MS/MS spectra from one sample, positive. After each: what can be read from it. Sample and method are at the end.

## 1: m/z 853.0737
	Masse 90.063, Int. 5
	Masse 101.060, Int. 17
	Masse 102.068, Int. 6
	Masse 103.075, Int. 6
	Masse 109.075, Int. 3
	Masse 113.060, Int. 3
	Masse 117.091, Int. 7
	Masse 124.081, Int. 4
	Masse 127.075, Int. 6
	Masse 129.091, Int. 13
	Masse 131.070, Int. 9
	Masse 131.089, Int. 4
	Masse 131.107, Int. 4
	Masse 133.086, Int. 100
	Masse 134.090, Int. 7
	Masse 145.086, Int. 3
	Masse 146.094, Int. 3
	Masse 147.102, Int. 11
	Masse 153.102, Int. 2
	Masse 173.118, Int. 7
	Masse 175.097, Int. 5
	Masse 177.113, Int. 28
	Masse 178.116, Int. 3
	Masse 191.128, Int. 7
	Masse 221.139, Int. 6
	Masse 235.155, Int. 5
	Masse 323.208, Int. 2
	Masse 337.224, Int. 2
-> Small ions: 147.102 C7H15O3+, 129.091 C7H13O2+, 101.060 C5H9O2+. tR 8.7 min.

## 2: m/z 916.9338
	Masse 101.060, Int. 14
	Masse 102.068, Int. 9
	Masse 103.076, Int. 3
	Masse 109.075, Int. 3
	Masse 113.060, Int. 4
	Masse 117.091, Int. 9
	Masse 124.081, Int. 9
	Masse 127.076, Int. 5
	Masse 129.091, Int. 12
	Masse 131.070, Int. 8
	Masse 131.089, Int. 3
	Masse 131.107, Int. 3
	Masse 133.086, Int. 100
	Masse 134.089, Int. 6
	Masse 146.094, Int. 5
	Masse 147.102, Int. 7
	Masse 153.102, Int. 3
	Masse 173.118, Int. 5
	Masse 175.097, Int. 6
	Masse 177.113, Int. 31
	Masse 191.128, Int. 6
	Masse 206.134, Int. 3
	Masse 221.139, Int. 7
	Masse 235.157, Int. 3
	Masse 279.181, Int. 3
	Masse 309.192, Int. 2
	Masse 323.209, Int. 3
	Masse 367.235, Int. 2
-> Small ions: 129.091 C7H13O2+, 117.091 C6H13O2+, 101.060 C5H9O2+. tR 8.7 min.

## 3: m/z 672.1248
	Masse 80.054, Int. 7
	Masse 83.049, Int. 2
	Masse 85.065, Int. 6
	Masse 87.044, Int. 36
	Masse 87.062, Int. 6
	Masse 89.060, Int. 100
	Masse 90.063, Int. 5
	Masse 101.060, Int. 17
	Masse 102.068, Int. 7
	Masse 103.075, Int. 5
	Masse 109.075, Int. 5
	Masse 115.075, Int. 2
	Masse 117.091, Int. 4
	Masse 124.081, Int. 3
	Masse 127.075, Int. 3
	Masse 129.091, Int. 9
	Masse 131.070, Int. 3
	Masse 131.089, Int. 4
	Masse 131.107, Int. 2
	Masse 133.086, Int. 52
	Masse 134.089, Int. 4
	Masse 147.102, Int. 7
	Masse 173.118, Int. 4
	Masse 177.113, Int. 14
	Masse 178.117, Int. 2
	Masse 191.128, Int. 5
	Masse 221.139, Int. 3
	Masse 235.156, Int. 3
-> Small ions: 101.060 C5H9O2+, 89.060 C4H9O2+, 87.044 C4H7O2+. tR 8.9 min.

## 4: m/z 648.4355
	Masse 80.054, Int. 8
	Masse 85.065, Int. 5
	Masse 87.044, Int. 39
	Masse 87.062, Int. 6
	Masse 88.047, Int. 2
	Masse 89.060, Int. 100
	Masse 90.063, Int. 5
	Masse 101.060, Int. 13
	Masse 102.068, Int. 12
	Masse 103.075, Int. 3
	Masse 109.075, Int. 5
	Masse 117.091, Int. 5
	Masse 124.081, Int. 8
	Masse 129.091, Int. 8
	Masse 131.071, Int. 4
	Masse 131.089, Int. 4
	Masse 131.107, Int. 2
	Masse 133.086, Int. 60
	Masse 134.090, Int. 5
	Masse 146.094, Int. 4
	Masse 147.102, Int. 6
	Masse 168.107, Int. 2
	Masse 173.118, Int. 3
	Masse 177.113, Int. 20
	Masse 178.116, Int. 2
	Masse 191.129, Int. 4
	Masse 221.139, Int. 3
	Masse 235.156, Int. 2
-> Small ions: 101.060 C5H9O2+, 89.060 C4H9O2+, 87.044 C4H7O2+. tR 8.7 min.

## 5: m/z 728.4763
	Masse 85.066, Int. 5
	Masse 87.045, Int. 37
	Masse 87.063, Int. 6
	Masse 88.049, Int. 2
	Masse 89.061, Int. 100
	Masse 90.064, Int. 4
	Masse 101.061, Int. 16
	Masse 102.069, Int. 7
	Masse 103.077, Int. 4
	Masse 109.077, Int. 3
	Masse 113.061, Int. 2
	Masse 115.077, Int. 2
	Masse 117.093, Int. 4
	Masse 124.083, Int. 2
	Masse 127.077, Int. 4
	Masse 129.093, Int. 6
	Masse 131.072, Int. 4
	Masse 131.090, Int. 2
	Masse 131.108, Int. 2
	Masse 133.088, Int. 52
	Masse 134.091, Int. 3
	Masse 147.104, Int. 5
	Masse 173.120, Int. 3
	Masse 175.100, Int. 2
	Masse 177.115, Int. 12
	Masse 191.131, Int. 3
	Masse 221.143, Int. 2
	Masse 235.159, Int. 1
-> Tentative composition C33H71NNaO14+. This ion alone may not settle the call. tR 8.9 min.

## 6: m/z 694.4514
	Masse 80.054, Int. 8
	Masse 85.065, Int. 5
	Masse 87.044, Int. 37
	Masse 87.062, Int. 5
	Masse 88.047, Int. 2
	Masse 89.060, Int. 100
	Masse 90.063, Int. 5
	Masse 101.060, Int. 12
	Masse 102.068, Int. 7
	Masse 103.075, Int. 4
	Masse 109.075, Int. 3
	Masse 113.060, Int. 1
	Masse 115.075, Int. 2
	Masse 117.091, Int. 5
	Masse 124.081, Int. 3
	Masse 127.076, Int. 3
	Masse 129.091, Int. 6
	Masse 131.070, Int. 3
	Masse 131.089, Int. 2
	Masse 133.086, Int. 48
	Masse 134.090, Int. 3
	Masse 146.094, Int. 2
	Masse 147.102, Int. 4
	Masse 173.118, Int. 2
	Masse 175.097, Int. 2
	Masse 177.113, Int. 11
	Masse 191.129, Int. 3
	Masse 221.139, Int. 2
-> Small ions: 101.060 C5H9O2+, 89.060 C4H9O2+, 87.044 C4H7O2+. Candidate ion formulas, none certain: C38H64NO10+ (80% of fragment height). tR 8.8 min.

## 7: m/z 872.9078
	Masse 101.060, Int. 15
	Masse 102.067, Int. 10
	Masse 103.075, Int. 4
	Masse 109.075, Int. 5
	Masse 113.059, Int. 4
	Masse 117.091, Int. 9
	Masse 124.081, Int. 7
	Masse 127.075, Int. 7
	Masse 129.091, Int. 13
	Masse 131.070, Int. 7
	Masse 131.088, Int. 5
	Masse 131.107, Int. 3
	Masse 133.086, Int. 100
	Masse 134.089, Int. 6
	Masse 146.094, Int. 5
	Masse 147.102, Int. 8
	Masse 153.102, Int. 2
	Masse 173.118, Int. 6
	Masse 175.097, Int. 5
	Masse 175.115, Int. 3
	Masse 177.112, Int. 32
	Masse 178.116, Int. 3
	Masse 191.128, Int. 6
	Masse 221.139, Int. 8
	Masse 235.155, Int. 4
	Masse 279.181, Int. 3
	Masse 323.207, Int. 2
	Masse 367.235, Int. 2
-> Small ions: 129.091 C7H13O2+, 117.091 C6H13O2+, 101.060 C5H9O2+. tR 8.7 min.

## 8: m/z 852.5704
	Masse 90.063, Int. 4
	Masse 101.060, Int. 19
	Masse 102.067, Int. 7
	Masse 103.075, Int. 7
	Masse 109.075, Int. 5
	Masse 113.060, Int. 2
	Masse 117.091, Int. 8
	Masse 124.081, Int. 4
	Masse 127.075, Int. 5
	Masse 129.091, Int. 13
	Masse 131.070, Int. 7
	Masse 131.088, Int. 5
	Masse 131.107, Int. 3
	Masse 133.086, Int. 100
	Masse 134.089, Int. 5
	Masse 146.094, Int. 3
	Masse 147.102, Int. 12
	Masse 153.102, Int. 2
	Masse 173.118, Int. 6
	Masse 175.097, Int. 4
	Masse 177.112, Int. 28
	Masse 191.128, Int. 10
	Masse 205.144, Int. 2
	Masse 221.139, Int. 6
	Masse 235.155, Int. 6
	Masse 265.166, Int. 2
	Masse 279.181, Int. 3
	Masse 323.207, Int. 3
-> Small ions: 147.102 C7H15O3+, 129.091 C7H13O2+, 101.060 C5H9O2+. tR 8.7 min.

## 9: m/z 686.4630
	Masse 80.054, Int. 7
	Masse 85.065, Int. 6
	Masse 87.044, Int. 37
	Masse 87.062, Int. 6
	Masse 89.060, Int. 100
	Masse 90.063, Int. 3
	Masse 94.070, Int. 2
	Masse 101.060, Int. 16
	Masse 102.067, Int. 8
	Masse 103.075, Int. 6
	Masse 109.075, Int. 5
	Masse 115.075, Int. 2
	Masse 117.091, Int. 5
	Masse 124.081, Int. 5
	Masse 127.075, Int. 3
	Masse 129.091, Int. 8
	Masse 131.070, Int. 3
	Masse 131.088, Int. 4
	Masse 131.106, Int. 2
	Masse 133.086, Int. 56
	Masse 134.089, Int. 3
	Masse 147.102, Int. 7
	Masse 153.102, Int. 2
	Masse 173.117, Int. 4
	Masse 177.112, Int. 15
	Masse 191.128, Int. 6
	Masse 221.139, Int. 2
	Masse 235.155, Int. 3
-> Candidate ion formulas, none certain: C40H64NO8+ (80% of fragment height). Top candidate: [M+H]+ of C40H63NO8. Under C40H64NO8+: fragment formulas: 147.102 C7H15O3+, 129.091 C7H13O2+, 103.075 C5H11O2+, 101.060 C5H9O2+, 87.044 C4H7O2+, 85.065 C5H9O+. tR 8.9 min.

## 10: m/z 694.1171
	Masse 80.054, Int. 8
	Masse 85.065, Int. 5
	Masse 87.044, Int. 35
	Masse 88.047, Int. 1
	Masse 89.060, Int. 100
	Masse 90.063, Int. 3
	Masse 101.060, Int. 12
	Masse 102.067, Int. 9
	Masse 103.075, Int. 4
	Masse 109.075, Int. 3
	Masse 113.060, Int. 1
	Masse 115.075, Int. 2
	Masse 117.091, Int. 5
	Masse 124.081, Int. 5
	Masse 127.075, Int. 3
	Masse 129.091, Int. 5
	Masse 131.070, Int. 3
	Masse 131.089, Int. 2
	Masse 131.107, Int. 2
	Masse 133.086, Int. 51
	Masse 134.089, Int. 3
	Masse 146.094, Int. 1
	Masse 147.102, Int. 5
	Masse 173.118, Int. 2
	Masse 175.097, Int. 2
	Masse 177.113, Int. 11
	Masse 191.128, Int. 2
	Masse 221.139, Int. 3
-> Small ions: 101.060 C5H9O2+, 89.060 C4H9O2+, 87.044 C4H7O2+. tR 8.8 min.

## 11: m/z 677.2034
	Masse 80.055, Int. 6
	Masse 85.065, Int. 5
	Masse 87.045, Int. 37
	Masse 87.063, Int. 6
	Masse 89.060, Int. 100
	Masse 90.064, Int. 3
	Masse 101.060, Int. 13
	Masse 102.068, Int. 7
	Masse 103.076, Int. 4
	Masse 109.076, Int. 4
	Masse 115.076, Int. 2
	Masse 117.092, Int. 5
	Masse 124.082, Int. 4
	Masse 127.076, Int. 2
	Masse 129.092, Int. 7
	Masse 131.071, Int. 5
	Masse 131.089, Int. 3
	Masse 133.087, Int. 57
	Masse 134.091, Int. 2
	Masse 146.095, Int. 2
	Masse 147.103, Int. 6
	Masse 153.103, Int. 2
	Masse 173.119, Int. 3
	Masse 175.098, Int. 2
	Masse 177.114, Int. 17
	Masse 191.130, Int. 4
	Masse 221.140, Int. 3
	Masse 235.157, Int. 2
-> Small ions: 89.060 C4H9O2+, 87.045 C4H7O2+, 85.065 C5H9O+. tR 8.9 min.

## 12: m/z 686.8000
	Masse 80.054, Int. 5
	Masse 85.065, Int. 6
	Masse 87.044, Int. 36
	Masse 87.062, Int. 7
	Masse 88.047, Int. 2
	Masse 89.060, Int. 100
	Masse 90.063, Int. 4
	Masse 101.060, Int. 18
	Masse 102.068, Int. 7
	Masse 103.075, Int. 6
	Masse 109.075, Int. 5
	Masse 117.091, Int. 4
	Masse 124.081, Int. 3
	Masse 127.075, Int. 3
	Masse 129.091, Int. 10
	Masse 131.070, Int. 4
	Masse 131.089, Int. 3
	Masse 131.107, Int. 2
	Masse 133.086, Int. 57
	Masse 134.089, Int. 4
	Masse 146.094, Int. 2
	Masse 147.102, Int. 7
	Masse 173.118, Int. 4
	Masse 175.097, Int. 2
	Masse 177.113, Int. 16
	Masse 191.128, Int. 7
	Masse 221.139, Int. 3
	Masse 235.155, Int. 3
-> Small ions: 101.060 C5H9O2+, 89.060 C4H9O2+, 87.044 C4H7O2+. tR 8.9 min.

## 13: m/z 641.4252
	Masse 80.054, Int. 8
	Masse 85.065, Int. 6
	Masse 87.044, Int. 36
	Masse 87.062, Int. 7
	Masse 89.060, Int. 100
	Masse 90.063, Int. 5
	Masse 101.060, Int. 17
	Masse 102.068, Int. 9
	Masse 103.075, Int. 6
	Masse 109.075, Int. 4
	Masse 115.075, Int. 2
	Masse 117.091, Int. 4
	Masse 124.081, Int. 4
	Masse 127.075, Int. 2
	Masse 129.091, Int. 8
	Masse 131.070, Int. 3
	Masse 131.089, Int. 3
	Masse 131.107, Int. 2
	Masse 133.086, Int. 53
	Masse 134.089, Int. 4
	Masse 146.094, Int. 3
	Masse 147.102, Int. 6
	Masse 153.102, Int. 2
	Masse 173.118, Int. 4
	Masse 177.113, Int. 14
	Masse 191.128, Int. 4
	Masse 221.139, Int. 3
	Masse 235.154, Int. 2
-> Small ions: 101.060 C5H9O2+, 89.060 C4H9O2+, 87.044 C4H7O2+. Candidate ion formulas, none certain: C35H61O10+ (79% of fragment height). tR 8.8 min.

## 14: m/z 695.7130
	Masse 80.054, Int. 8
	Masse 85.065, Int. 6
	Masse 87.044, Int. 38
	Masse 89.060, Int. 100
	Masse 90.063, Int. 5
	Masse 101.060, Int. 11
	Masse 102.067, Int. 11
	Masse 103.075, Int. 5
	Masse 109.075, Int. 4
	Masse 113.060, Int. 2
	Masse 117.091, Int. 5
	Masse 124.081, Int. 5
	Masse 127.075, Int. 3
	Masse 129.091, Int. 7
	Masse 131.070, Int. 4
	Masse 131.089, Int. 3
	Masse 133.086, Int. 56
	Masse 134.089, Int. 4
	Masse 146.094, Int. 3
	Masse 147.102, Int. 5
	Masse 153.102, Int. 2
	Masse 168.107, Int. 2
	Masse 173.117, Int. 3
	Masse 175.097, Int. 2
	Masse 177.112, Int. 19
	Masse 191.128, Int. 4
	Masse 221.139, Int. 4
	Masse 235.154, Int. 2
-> Small ions: 101.060 C5H9O2+, 89.060 C4H9O2+, 87.044 C4H7O2+. tR 8.8 min.

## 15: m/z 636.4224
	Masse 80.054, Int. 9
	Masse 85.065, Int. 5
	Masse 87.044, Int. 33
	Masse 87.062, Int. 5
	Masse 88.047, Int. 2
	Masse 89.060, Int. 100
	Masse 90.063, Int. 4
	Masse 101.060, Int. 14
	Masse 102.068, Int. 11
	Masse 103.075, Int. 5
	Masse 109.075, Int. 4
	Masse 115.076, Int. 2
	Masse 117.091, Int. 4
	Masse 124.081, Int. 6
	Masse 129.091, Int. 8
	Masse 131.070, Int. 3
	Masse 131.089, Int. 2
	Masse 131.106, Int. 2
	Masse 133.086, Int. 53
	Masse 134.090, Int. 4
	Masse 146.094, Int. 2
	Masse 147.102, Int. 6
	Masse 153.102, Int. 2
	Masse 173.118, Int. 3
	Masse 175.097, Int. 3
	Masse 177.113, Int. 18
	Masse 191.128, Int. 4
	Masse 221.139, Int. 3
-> Small ions: 101.060 C5H9O2+, 89.060 C4H9O2+, 87.044 C4H7O2+. Candidate ion formulas, none certain: C34H58N3O8+ (79% of fragment height); C32H63NO9P+ (79% of fragment height). tR 8.9 min.

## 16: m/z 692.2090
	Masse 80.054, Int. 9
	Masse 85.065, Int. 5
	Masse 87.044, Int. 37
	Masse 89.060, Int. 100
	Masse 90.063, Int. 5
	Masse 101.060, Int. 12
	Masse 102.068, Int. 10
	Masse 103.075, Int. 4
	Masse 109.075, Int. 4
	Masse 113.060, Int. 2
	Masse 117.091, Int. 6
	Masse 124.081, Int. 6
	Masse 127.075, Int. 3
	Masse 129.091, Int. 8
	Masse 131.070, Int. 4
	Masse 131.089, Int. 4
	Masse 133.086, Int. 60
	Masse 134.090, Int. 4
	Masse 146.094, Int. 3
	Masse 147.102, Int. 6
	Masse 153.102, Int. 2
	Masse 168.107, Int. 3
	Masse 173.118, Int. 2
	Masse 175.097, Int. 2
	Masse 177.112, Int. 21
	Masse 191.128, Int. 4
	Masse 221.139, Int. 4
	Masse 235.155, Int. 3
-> Tentative composition C30H35KN7O10+. tR 8.7 min.

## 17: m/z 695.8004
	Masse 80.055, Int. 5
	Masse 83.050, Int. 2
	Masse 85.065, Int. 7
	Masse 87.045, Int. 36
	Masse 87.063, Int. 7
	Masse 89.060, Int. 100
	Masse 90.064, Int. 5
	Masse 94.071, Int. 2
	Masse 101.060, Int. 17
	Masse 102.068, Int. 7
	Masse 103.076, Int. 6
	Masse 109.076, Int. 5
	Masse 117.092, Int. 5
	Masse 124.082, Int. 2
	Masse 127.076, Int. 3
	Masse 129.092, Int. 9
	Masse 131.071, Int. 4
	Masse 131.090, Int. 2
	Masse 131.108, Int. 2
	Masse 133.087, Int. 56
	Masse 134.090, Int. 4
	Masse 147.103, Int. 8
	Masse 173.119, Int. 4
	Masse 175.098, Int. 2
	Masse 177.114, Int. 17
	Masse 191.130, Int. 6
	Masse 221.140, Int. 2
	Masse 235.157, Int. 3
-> Small ions: 101.060 C5H9O2+, 89.060 C4H9O2+, 87.045 C4H7O2+. tR 8.9 min.

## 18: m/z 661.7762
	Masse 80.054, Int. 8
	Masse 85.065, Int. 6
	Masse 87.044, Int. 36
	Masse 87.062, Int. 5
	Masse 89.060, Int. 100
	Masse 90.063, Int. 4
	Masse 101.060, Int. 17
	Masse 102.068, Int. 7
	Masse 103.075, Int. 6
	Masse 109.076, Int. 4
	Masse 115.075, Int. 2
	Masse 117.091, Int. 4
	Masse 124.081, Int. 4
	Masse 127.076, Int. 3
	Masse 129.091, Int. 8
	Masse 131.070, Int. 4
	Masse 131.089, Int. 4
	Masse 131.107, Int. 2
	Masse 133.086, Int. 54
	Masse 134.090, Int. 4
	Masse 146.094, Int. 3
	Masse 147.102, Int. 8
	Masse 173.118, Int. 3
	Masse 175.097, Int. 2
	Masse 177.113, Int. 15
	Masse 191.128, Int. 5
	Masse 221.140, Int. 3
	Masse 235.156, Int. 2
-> Small ions: 101.060 C5H9O2+, 89.060 C4H9O2+, 87.044 C4H7O2+. tR 8.8 min.

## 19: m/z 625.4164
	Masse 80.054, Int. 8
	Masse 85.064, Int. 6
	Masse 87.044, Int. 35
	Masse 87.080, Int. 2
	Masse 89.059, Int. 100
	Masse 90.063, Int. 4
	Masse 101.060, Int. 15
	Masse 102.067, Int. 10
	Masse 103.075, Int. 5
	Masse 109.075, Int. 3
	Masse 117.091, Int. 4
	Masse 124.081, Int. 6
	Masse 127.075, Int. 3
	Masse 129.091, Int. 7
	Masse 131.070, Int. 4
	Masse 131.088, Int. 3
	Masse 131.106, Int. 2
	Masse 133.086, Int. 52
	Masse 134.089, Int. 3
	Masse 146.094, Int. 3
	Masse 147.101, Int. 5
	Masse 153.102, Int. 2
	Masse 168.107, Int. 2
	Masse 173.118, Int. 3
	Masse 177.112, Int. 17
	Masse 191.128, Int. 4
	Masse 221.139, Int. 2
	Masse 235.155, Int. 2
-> Candidate ion formulas, none certain: C31H61O12+ (83% of fragment height). Top candidate: [M+H]+ of C31H60O12. Under C31H61O12+: fragment formulas: 177.112 C8H17O4+, 89.059 C4H9O2+, 87.044 C4H7O2+. tR 8.8 min.

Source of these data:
Source: Escherichia coli
Acquired on: Orbitrap ID-X
Study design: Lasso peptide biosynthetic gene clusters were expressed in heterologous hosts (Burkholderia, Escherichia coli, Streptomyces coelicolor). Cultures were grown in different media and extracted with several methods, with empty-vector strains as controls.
Medium: M20
Method: Orbitrap ID-X LC-MS/MS
Extract: XAD resin
Project: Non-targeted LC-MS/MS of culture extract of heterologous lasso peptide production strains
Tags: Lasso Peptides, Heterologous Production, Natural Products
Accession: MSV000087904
